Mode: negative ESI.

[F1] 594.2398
BIG PEAKS (> 30 %): 514.2820 [C26H44NO7S- (loss of SO3)]
SMALL PEAKS (≤ 10 %): 515.2861
C26H44NO10S2-; most likely C26H45NO10S2 as [M-H]-. No structure assigned. Retention time: 4.4 min. Collision energy 30.
Candidates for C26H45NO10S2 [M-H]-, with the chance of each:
  CC(CCC(=O)NCCS(=O)(=O)O)C1CCC2C3C(OS(=O)(=O)O)CC4CC(O)CCC4(C)C3CC(O)C12C 12%
  CC(CCC(=O)NCCS(=O)(=O)O)C1CCC2C3C(OS(=O)(=O)O)C(O)C4CC(O)CCC4(C)C3CCC12C 10%
  3-Sulfocholyltaurine, CC(CCC(=O)NCCS(=O)(=O)O)C1CCC2C3C(O)CC4CC(OS(=O)(=O)O)CCC4(C)C3CC(O)C12C 10%
  other 68%

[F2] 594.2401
BIG PEAKS (> 30 %): 515.2858 [C26H43O10- (loss of HNS2)]	514.2830 [C26H44NO7S- (loss of SO3)]
SMALL PEAKS (≤ 10 %): 516.2844
Ion formula probably C26H44NO10S2-. Likely class: Steroids and steroid derivatives. Retention time: 4.3 min. Collision energy 30.

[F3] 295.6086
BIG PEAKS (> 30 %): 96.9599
Likely inorganic or metal-containing ion. Retention time: 4.3 min. Collision energy 30.

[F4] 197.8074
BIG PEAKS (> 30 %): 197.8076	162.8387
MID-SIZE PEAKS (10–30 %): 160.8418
Likely inorganic or metal-containing ion. Retention time: 4.4 min. Collision energy 30.

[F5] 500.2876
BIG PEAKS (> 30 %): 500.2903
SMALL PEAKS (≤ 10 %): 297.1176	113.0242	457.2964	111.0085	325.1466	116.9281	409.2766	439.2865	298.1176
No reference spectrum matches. Formula: undetermined. Retention time: 4.4 min. Collision energy 30.

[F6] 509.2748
BIG PEAKS (> 30 %): 193.0349 [C6H9O7-]	509.2713 [precursor]
MID-SIZE PEAKS (10–30 %): 113.0242 [C5H5O3-]	72.9930 [C2HO3-]	131.0347 [C5H7O4-]	103.0034 [C3H3O4-]	89.0242 [C3H5O3-]	297.1179 [C11H21O9-]
SMALL PEAKS (≤ 10 %): 59.0137 [C2H3O2-]	101.0242 [C4H5O3-]
Ion formula probably C27H41O9-. Another ion of the same compound would help confirm this. Retention time: 4.4 min. Collision energy 30.

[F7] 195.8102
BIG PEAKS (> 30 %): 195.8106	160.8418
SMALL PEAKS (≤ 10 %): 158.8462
Likely inorganic or metal-containing ion. Retention time: 4.4 min. Collision energy 30.

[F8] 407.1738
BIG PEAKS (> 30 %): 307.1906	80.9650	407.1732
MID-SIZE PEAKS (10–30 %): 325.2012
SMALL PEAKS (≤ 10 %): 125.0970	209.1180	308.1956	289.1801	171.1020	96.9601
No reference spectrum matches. Formula: undetermined. Retention time: 4.3 min. Collision energy 30.

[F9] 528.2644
BIG PEAKS (> 30 %): 528.2623 [precursor]
SMALL PEAKS (≤ 10 %): 96.9598 [HO4S-]	122.9755 [C2H3O4S-]
C26H42NO8S-; most likely C26H43NO8S as [M-H]-. No structure assigned. A better scan would help confirm this. Retention time: 4.2 min. Collision energy 30.
Candidates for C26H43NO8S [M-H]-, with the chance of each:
  CC(C=CC(=O)NCCS(=O)(=O)O)C1CCC2C3C(O)C(O)C4CC(O)CCC4(C)C3CC(O)C12C 26%
  CC(CCC(=O)NCCS(=O)(=O)O)C1CCC2C3C(O)C(O)C4CC(=O)CCC4(C)C3CC(O)C12C 3%
  other 71%

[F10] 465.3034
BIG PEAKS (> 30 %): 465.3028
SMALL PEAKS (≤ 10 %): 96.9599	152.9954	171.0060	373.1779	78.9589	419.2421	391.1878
[M-H]- of C27H46O4S; probably cholesterol sulfate, CC(C)CCCC(C)C1CCC2C3CC=C4CC(OS(=O)(=O)O)CCC4(C)C3CCC12C or a near isomer. Retention time: 4.4 min. Collision energy 30.

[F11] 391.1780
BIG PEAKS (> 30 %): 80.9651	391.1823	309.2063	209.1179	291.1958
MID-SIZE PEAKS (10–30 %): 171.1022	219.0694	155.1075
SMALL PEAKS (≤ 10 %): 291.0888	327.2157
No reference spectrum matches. Ranked ion formulas (unconfirmed): C18H31O7S- (83% of fragment height). Retention time: 4.4 min. Collision energy 30.

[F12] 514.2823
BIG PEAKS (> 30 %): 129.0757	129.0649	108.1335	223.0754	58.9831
Ion formula probably C26H44NO7S-. A better scan would help confirm this. Retention time: 4.3 min. Collision energy 30.

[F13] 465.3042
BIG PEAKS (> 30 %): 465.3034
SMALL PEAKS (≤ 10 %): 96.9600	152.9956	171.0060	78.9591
Ion formula probably C26H42NO6-. What was isolated is the M+1 isotope of that ion. Retention time: 4.3 min. Collision energy 30.

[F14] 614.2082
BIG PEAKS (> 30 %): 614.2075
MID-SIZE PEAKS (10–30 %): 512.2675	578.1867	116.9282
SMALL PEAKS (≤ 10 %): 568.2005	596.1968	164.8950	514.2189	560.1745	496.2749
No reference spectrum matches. Formula: undetermined. Precursor loses H2O to 596.1968, 2 H2O to 578.1867. Retention time: 4.4 min. Collision energy 30.

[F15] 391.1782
BIG PEAKS (> 30 %): 311.2221 [C18H31O4- (loss of SO3)]	80.9651 [HO3S-]
SMALL PEAKS (≤ 10 %): 209.1186 [C12H17O3- (loss of C6H14O4S)]	82.9609	309.2074	293.2108 [C18H29O3- (loss of H2O4S)]	171.1029	155.1072	327.2170	291.1968
C18H31O7S-; most likely C18H32O7S as [M-H]-. No structure assigned. A better scan would help confirm this. Retention time: 4.4 min. Collision energy 30.

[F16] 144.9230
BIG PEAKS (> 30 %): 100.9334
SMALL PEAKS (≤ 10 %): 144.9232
Likely inorganic or metal-containing ion. Retention time: 4.3 min. Collision energy 30.

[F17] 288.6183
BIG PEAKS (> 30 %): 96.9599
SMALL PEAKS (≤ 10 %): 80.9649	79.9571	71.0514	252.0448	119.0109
Likely inorganic or metal-containing ion. Retention time: 4.3 min. Collision energy 30.

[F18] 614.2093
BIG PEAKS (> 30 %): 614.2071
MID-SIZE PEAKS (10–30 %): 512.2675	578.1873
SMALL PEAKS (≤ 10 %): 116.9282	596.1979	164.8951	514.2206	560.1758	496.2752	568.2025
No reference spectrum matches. Formula: undetermined. Precursor loses H2O to 596.1979, 2 H2O to 578.1873. Retention time: 4.2 min. Collision energy 30.

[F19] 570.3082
BIG PEAKS (> 30 %): 570.3093 [precursor]
SMALL PEAKS (≤ 10 %): 124.0071 [C2H6NO3S-]	80.9650 [HO3S-]
C29H48NO8S-; most likely C29H49NO8S as [M-H]-. No structure assigned. A better scan would help confirm this. Retention time: 4.2 min. Collision energy 30.

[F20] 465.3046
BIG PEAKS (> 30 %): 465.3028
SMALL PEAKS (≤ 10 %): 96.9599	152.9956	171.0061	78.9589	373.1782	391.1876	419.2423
[M-H]- of C27H46O4S; probably cholesterol sulfate, CC(C)CCCC(C)C1CCC2C3CC=C4CC(OS(=O)(=O)O)CCC4(C)C3CCC12C or a near isomer. Retention time: 4.3 min. Collision energy 30.

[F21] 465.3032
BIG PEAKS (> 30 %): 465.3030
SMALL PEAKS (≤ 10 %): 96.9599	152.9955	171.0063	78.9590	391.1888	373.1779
Ion formula C26H42NO6-; adduct and structure open. What was isolated is the M+1 isotope of that ion. Retention time: 4.4 min. Collision energy 30.

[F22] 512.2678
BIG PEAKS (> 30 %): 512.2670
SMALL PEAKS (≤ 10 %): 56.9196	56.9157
Ion formula probably C26H42NO7S-. Another ion of the same compound would help confirm this. Retention time: 4.3 min. Collision energy 30.

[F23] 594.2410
BIG PEAKS (> 30 %): 515.2858 [C26H43O10- (loss of HNS2)]	514.2830 [C26H44NO7S- (loss of SO3)]
SMALL PEAKS (≤ 10 %): 516.2844
Ion formula probably C26H44NO10S2-. Likely class: Steroids and steroid derivatives. Retention time: 4.3 min. Collision energy 30.

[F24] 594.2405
BIG PEAKS (> 30 %): 515.2859 [C26H43O10- (loss of HNS2)]	514.2831 [C26H44NO7S- (loss of SO3)]
SMALL PEAKS (≤ 10 %): 516.2844
Ion formula probably C26H44NO10S2-. Likely class: Steroids and steroid derivatives. Retention time: 4.3 min. Collision energy 30.

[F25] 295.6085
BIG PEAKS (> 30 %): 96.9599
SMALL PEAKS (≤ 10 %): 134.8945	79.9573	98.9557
Likely inorganic or metal-containing ion. Retention time: 4.4 min. Collision energy 30.

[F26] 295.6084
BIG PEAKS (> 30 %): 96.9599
Likely inorganic or metal-containing ion. Retention time: 4.4 min. Collision energy 30.

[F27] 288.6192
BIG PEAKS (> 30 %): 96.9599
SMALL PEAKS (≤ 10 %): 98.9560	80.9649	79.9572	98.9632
Likely inorganic or metal-containing ion. Retention time: 4.3 min. Collision energy 30.

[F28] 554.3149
BIG PEAKS (> 30 %): 554.3164 [precursor]
SMALL PEAKS (≤ 10 %): 514.2830 [C26H44NO7S- (loss of C3H4)]	392.2876	391.2840 [C24H39O4- (loss of C5H9NO3S)]	494.3609	124.0072 [C2H6NO3S-]	515.2849	467.3174
C29H48NO7S-; most likely C29H49NO7S as [M-H]-. No structure assigned. A better scan would help confirm this. Retention time: 4.4 min. Collision energy 30.

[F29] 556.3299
BIG PEAKS (> 30 %): 556.3297 [precursor]
SMALL PEAKS (≤ 10 %): 404.2786 [C24H38NO4- (loss of C5H12O3S)]	498.2883 [C26H44NO6S- (loss of C3H6O)]	297.1170
Ion formula probably C29H50NO7S-. Another ion of the same compound would help confirm this. Retention time: 4.4 min. Collision energy 30.

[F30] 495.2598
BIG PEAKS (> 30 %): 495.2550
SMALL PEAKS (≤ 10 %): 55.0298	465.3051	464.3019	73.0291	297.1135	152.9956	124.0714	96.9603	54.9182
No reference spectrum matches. Formula: undetermined. Retention time: 4.4 min. Collision energy 30.

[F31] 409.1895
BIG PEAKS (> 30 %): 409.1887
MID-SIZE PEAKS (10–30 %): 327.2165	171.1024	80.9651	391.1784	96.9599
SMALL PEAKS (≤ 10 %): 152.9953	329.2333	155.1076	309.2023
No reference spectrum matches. Formula: undetermined. Precursor loses H2O to 391.1784, SO3 to 329.2333. Retention time: 4.3 min. Collision energy 30.

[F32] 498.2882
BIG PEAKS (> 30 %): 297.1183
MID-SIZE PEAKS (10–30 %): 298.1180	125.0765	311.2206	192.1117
Ion formula probably C26H44NO6S-. A better scan would help confirm this. Retention time: 4.4 min. Collision energy 30.

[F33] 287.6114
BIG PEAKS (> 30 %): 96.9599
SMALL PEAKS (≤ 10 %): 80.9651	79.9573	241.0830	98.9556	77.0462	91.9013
Likely inorganic or metal-containing ion. Retention time: 4.3 min. Collision energy 30.

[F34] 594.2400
BIG PEAKS (> 30 %): 515.2858 [C26H43O10- (loss of HNS2)]	514.2830 [C26H44NO7S- (loss of SO3)]
SMALL PEAKS (≤ 10 %): 516.2847
Ion formula probably C26H44NO10S2-. Retention time: 4.2 min. Collision energy 30.

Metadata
Species: Mus musculus
Mass spectrometer: Thermo Orbitrap Exploris 120
Study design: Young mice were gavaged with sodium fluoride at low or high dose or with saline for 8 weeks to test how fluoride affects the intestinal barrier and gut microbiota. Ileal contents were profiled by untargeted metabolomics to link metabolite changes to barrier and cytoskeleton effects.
Material: ileal contents
Treatment: sodium fluoride (gavage)
Extract: 80% methanol-water
Time: 8 weeks
Dose: 12 mg/kg
Strain: C57BL/6J
Data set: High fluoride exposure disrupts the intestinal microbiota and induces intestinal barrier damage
